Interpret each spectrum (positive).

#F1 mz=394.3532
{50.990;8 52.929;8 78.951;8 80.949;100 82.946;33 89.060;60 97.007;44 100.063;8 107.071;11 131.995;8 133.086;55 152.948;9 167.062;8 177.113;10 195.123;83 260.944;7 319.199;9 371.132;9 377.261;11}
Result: Best ion formula, uncertain: C21H48NO5+. This spectrum alone may not be enough to confirm it. (p = 0.78). Retention time: 78 s. Energy setting: 27.5.
Fragment ions: 107.071 C4H11O3+; 195.123 C8H19O5+
Possible structures for C21H44O5 [M+NH4]+ (probability): 2-[2-[2-(2-tridecoxyethoxy)ethoxy]ethoxy]ethanol, CCCCCCCCCCCCCOCCOCCOCCOCCO 0.16; CCCCCCCCCCCC(C)OCCOCCOCCOCCO (in silico) 0.03; something else 0.81

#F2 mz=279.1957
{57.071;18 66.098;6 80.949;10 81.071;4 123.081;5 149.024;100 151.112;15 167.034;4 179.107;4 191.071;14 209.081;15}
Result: Composition C17H27O3+; not identified further. The spectrum may be mixed. Retention time: 72 s. Energy setting: 27.5.

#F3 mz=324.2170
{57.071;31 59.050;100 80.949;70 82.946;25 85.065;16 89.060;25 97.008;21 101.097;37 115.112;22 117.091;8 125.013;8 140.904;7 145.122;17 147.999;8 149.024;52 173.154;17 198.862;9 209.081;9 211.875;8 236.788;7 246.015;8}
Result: Best ion formula, uncertain: C18H30NO4+. A better scan would help confirm this. (p = 0.71). Retention time: 79 s. Energy setting: 27.5.
Fragment ions: 57.071 C4H9+; 59.050 C3H7O+; 85.065 C5H9O+; 101.097 C6H13O+; 115.112 C7H15O+; 117.091 C6H13O2+; 145.122 C8H17O2+; 149.024 C8H5O3+; 173.154 C10H21O2+; 209.081 C11H13O4+

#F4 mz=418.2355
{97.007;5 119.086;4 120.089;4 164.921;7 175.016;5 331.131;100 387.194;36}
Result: Mass differences fit CH5N to 387.194. Ranked ion formulas (unconfirmed): C20H37NO6P+ 0.58. If right, neutral C20H36NO6P, [M+H]+. Assuming C20H37NO6P+: fragment formulas: 387.194 C19H32O6P+, 331.131 C15H24O6P+, 175.016 C6H8O4P+, 119.086 C9H11+. Retention time: 75 s. Energy setting: 27.5.

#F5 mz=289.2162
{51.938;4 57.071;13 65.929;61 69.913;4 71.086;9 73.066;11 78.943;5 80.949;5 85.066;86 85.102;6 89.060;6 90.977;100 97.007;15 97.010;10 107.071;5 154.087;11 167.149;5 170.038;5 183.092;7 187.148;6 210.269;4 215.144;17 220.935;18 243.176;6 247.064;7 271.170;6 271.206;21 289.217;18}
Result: Best ion formula, uncertain: C19H29O2+. This spectrum alone may not be enough to confirm it. Much of the strong signal is not assigned to this ion. Retention time: 77 s. Energy setting: 27.5.

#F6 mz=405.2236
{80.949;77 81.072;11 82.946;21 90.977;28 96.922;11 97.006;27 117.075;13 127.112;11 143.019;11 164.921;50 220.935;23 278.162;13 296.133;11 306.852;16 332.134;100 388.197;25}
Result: Mass differences fit NH3 to 388.197. Small ions: 127.112 C8H15O+. Retention time: 83 s. Energy setting: 27.5.

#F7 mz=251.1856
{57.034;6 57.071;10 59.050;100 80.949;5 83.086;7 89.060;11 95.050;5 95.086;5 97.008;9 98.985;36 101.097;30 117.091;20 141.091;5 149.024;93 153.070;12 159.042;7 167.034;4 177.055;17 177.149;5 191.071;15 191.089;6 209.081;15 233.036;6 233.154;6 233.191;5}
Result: Ion C12H27O5+, likely [M+H]+ of C12H26O5; structure open. The spectrum may be mixed. Retention time: 80 s. Energy setting: 27.5.

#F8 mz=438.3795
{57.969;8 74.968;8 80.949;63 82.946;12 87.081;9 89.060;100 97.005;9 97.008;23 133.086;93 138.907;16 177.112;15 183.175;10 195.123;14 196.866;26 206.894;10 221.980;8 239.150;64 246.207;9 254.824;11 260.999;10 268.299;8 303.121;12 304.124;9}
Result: Best ion formula, uncertain: C23H52NO6+. (p = 0.53) The spectrum may be mixed. Retention time: 73 s. Energy setting: 27.5.
Fragment ions: 87.081 C5H11O+; 183.175 C12H23O+; 195.123 C8H19O5+; 239.150 C10H23O6+
Possible structures for C23H48O6 [M+NH4]+ (probability): 2-[2-[2-[2-(2-tridecoxyethoxy)ethoxy]ethoxy]ethoxy]ethanol, CCCCCCCCCCCCCOCCOCCOCCOCCOCCO 0.14; something else 0.86

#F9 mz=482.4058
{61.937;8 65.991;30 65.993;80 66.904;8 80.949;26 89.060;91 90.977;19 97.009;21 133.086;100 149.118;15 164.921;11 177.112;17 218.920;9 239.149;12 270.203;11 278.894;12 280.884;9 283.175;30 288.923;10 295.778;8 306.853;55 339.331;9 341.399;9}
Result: Ion C25H56NO7+, likely [M+NH4]+ of C25H52O7; structure open. Retention time: 78 s. Energy setting: 27.5.

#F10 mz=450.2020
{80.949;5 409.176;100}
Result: Ranked ion formulas (unconfirmed): C23H30F2N3O2S+ 0.85. If right, neutral C23H29F2N3O2S, [M+H]+. Retention time: 75 s. Energy setting: 27.5.

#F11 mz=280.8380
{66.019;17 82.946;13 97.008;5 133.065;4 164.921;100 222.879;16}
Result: Likely inorganic or metal-containing ion. (p = 0.80) The spectrum may be mixed. Retention time: 80 s. Energy setting: 27.5.

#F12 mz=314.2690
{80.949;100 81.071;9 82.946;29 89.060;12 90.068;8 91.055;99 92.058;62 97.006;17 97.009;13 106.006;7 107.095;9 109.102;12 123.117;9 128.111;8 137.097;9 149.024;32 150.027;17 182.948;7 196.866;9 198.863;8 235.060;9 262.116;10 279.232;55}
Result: Best ion formula, uncertain: C18H36NO3+. Much of the strong signal is not assigned to this ion. The spectrum may be mixed. Retention time: 78 s. Energy setting: 27.5.

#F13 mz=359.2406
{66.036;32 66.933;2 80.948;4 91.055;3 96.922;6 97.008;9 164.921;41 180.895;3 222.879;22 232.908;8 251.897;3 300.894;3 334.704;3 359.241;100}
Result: Composition C17H36NaO6+; not identified further. Another ion of the same compound would help confirm this. The spectrum may be mixed. Retention time: 83 s. Energy setting: 27.5.

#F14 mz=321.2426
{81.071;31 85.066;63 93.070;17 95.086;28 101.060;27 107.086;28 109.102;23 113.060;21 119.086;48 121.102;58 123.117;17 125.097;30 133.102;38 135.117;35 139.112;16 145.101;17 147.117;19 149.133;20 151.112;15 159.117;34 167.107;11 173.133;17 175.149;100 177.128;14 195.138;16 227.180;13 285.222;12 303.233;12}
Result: Ion C20H33O3+, likely [M+H]+ of C20H32O3; structure open. (p = 0.75). Retention time: 76 s. Energy setting: 27.5.
Fragment ions: 81.071 C6H9+; 85.066 C5H9O+; 93.070 C7H9+; 95.086 C7H11+; 101.060 C5H9O2+; 107.086 C8H11+; 109.102 C8H13+; 113.060 C6H9O2+; 119.086 C9H11+; 121.102 C9H13+; 123.117 C9H15+; 125.097 C8H13O+; 133.102 C10H13+; 135.117 C10H15+; 139.112 C9H15O+; 145.101 C11H13+; 147.117 C11H15+; 149.133 C11H17+; 151.112 C10H15O+; 159.117 C12H15+; 167.107 C10H15O2+; 173.133 C13H17+; 175.149 C13H19+; 177.128 C12H17O+; 195.138 C12H19O2+; 227.180 C17H23+ (C3H10O3 lost); 285.222 C20H29O+ (2 H2O lost); 303.233 C20H31O2+ (H2O lost)

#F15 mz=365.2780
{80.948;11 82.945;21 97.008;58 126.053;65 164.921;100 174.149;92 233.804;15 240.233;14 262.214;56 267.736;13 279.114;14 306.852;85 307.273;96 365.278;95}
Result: Best ion formula, uncertain: C19H38N2NaO3+. (p = 0.72). Retention time: 80 s. Energy setting: 27.5.
Fragment ions: 126.053 C4H9NNaO2+; 174.149 C9H20NO2+; 240.233 C15H30NO+; 262.214 C15H29NNaO+; 307.273 C17H36N2NaO+ (C2H2O2 lost); 365.278 C19H38N2NaO3+ (precursor)

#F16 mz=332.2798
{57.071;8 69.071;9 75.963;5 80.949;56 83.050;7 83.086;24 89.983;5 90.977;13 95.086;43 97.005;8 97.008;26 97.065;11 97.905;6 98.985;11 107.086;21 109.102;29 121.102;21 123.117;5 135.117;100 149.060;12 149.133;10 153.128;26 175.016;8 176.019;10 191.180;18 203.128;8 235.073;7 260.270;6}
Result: Ion C18H38NO4+, likely [M+NH4]+ of C18H34O4; structure open. (p = 0.76). Retention time: 83 s. Energy setting: 27.5.
Fragment ions: 57.071 C4H9+; 69.071 C5H9+; 83.050 C5H7O+; 83.086 C6H11+; 95.086 C7H11+; 97.065 C6H9O+; 107.086 C8H11+; 109.102 C8H13+; 121.102 C9H13+; 123.117 C9H15+; 135.117 C10H15+; 149.133 C11H17+; 153.128 C10H17O+; 203.128 C10H19O4+

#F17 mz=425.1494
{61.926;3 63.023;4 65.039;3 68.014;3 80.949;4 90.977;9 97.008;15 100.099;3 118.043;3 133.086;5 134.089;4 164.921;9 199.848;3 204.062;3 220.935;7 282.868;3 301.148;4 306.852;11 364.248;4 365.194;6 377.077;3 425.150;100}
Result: Small ions: 133.086 C6H13O3+, 68.014 C3H2NO+, 65.039 C5H5+, 63.023 C5H3+. Often a marker: 133.086 (polyethylene glycol unit); isomers are possible. Retention time: 74 s. Energy setting: 27.5.

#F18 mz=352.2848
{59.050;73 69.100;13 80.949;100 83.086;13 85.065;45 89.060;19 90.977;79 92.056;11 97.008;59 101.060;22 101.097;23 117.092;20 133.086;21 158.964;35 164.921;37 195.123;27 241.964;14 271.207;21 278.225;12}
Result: Small ions: 133.086 C6H13O3+, 117.092 C6H13O2+, 101.097 C6H13O+, 101.060 C5H9O2+, 89.060 C4H9O2+, 85.065 C5H9O+, 83.086 C6H11+. Often a marker: 133.086 (polyethylene glycol unit), 89.060 (polyethylene glycol unit); isomers are possible. Retention time: 75 s. Energy setting: 27.5.

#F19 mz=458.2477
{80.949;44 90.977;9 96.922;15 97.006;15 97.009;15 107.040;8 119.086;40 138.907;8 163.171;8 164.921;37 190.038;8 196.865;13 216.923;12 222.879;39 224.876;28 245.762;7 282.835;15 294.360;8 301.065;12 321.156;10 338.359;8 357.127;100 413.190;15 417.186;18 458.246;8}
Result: Mass differences fit C2H7N to 413.190. Small ions: 119.086 C9H11+. Retention time: 74 s. Energy setting: 27.5.

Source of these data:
Organism or sample type: Homo sapiens
Mass spectrometer: Thermo Q Exactive Orbitrap
Run details: extract: ACN phase; material: Adipocyte spheroids; time: day 0; method: ACN phase; reversed phase C18; positive mode; strain: TERT-hWA; treatment: adipogenic differentiation cocktail
Study: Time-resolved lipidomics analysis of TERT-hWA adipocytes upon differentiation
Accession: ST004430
